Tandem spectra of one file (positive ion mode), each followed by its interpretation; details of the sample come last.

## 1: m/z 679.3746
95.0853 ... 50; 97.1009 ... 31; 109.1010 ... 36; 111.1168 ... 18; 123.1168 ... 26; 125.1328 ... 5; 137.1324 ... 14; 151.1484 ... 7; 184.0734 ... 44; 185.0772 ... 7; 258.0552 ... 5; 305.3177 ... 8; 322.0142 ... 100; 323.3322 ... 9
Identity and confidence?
By mass alone: 151.1484 C11H19+, 137.1324 C10H17+, 125.1328 C9H17+, 123.1168 C9H15+, 111.1168 C8H15+, 109.1010 C8H13+, 97.1009 C7H13+, 95.0853 C7H11+. Formula candidates: C42H51N2O6+ (score 0.14, explains 80%). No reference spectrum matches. Observed at 55.9 min.

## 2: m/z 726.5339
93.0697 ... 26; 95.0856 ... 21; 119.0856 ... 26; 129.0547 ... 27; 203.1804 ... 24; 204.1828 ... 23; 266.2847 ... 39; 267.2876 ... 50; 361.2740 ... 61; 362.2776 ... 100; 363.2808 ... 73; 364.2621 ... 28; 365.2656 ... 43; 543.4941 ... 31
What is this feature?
Tentative composition C41H75NO7P+. The selected precursor is its M+2 isotope peak. (p = 0.84). Observed at 56.1 min.

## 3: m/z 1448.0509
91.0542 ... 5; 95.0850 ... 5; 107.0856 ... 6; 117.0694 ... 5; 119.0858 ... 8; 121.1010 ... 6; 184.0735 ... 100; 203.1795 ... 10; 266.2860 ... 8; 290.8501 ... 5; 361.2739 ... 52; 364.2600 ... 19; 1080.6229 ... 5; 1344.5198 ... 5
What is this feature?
Tentatively the lipid PE O-36:5 (C41H74NO7P, [2M+H]+). This ion alone may not settle the call. (p = 0.52). Observed at 56.2 min.
Annotated peaks: m/z 364.2600 C18H39NO4P+; m/z 361.2739 C23H37O3+; m/z 203.1795 C15H23+; m/z 184.0735 C5H15NO4P+; m/z 121.1010 C9H13+; m/z 119.0858 C9H11+; m/z 117.0694 C9H9+; m/z 107.0856 C8H11+; m/z 95.0850 C7H11+; m/z 91.0542 C7H7+

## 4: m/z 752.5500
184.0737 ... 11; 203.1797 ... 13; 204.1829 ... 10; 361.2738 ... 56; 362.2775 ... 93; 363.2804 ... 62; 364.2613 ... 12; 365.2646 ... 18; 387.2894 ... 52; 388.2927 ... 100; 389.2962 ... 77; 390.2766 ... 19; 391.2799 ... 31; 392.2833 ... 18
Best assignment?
Formula: undetermined. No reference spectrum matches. Observed at 56.4 min.

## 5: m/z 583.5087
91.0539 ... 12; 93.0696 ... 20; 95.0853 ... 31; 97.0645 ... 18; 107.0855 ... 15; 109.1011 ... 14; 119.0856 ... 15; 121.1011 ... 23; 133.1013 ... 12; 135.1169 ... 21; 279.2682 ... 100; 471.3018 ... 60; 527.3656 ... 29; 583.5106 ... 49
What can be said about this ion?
By mass alone: 135.1169 C10H15+, 133.1013 C10H13+, 121.1011 C9H13+, 119.0856 C9H11+, 109.1011 C8H13+, 107.0855 C8H11+, 97.0645 C6H9O+, 95.0853 C7H11+, 93.0696 C7H9+, 91.0539 C7H7+. Formula: undetermined. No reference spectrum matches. Observed at 56.2 min.

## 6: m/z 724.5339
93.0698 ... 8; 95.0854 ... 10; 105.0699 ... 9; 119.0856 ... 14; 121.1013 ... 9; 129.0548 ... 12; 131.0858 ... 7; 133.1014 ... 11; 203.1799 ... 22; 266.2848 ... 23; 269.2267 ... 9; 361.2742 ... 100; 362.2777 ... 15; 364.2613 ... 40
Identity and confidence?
By mass alone: 133.1014 C10H13+, 131.0858 C10H11+, 129.0548 C6H9O3+, 121.1013 C9H13+, 119.0856 C9H11+, 105.0699 C8H9+, 95.0854 C7H11+, 93.0698 C7H9+. Formula candidates: C41H74NO9+ (score 0.47, explains 95%); C39H75NNaO9+ (score 0.22, explains 100%). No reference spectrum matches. Observed at 56.0 min.

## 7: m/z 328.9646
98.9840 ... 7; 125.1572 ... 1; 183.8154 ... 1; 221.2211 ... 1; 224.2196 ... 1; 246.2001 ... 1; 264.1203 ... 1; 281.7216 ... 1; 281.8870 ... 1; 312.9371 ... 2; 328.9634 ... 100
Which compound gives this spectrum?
Likely inorganic or metal-containing ion. (p = 0.65). Observed at 56.1 min.

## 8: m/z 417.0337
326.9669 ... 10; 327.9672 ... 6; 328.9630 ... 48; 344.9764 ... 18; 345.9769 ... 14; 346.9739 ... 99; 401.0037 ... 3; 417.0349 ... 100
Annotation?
Likely inorganic or metal-containing ion. (p = 0.80). Observed at 55.9 min.

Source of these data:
Species: Homo sapiens
Mass spectrometer: LTQ Orbitrap Velos
Study design: Primary human lung fibroblasts were infected with recombinant MERS coronavirus (icMERS-CoV) or mock-infected, and cells were collected over a 0 to 48 h time course for lipidomics. The design compares infected with time-matched mock cells, with five replicates per condition.
This injection: time: 12 h; treatment: icMERS-CoV infection; method: lipidomics LC-MS/MS, positive mode, HSS T3, LTQ Orbitrap Velos; material: primary lung fibroblasts
Dataset: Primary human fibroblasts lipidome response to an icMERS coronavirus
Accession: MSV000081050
